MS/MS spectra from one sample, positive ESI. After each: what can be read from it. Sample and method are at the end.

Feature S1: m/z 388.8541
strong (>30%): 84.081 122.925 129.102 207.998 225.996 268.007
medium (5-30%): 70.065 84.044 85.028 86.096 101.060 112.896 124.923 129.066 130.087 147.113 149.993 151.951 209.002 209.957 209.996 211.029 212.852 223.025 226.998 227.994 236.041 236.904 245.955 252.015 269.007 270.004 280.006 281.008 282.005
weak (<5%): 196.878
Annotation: Fragments with one fitting formula: 147.113 C6H15N2O2+, 130.087 C6H12NO2+, 129.102 C6H13N2O+, 129.066 C5H9N2O2+, 101.060 C5H9O2+, 86.096 C5H12N+, 85.028 C4H5O2+, 84.081 C5H10N+, 84.044 C4H6NO+, 70.065 C4H8N+. Possible markers: 84.081 (lysine or pipecolate immonium). Elutes at 0.2 min.

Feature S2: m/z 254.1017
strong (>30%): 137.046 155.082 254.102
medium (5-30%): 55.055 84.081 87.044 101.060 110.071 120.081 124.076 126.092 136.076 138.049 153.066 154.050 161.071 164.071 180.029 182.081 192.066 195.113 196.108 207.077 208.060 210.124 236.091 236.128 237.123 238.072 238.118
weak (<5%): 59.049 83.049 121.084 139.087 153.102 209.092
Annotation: Tentative composition C12H16NO5+. A better scan would help confirm this. Elutes at 0.4 min.

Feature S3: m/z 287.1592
strong (>30%): 86.096 [C5H12N+] 112.076 [C6H10NO+ loss of C7H13NO4] 126.091 [C7H12NO+ loss of C6H11NO4] 130.086 [C6H12NO2+ loss of C7H11NO3] 140.071 [C7H10NO2+ loss of C6H13NO3] 144.102 [C7H14NO2+ loss of C6H9NO3] 154.086 [C8H12NO2+ loss of C5H11NO3] 229.109 287.159 [C13H23N2O5+ (precursor)]
medium (5-30%): 55.055 [C4H7+] 70.065 [C4H8N+] 72.081 [C4H10N+] 84.081 [C5H10N+] 98.096 [C6H12N+ loss of C7H11NO5] 100.076 [C5H10NO+ loss of C8H13NO4] 101.060 [C5H9O2+ loss of C8H14N2O3] 114.066 116.071 [C5H10NO2+ loss of C8H13NO3] 126.055 [C6H8NO2+ loss of C7H15NO3] 127.039 [C6H7O3+ loss of C7H16N2O2] 129.102 [C6H13N2O+ loss of C7H10O4] 170.081 [C8H12NO3+ loss of C5H11NO2] 174.113 [C8H16NO3+ loss of C5H7NO2] 185.165 [C10H21N2O+ loss of C3H2O4] 209.092 [C10H13N2O3+ loss of C3H10O2] 210.113 [C11H16NO3+ loss of C2H7NO2] 214.086 215.048 223.107 [C11H15N2O3+ loss of C2H8O2] 224.092 [C11H14NO4+ loss of C2H9NO] 233.092 243.170 [C12H23N2O3+ loss of CO2] 251.102 269.113 270.133 [C13H20NO5+ loss of NH3] 273.100
Annotation: Likely formula C13H22N2O5 ([M+H]+, ion C13H23N2O5+). Elutes at 0.5 min.

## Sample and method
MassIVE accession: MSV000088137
